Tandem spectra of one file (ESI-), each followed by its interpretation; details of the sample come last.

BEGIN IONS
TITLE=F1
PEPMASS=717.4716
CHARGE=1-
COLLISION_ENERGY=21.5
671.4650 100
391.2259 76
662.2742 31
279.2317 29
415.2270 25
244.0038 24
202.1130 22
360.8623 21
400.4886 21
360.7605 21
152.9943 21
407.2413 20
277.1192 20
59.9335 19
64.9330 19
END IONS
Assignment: Best ion formula, uncertain: C38H70O10P-. RT 13.1 min.

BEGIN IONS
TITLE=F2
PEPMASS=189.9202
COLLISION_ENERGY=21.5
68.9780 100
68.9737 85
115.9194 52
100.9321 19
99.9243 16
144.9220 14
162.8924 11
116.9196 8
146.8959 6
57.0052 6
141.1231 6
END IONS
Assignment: Likely inorganic or metal-containing ion. RT 13.1 min.

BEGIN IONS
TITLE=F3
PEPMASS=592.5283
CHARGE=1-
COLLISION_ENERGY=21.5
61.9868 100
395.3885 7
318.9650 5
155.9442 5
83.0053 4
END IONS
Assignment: Likely inorganic or metal-containing ion. RT 13.1 min.

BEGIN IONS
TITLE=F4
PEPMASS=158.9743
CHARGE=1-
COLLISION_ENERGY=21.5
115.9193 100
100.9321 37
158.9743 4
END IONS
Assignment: Likely inorganic or metal-containing ion. RT 13.1 min.

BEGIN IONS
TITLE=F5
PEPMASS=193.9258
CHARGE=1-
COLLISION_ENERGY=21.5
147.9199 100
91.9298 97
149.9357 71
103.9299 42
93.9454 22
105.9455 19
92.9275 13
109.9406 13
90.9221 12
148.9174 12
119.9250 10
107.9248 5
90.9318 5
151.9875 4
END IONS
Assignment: Likely inorganic or metal-containing ion. RT 13.1 min.

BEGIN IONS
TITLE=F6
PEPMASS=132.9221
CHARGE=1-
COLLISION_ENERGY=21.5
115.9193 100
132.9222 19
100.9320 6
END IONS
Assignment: Likely inorganic or metal-containing ion. This scan alone may not settle the call. RT 13.1 min.

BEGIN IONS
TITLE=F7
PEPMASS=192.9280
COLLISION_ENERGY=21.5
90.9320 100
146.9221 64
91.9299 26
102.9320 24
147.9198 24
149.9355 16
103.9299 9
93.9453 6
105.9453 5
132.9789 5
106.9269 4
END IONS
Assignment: Likely inorganic or metal-containing ion. RT 13.1 min.

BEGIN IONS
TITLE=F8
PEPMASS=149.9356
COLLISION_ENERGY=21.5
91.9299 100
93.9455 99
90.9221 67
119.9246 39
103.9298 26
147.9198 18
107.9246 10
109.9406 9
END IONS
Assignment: Likely inorganic or metal-containing ion. RT 13.2 min.

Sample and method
Organism or sample type: Solanum lycopersicum
MS platform: Thermo Q Exactive Plus Orbitrap
Run details: strain: Moneymaker; material: roots; treatment: control (no waterlogging); method: C30 reversed phase, negative mode; extract: isopropanol/chloroform/methanol lipid extraction; chromatography: Reversed phase; Thermo Accucore C30 (150 x 2.1mm,2.6um)
Study: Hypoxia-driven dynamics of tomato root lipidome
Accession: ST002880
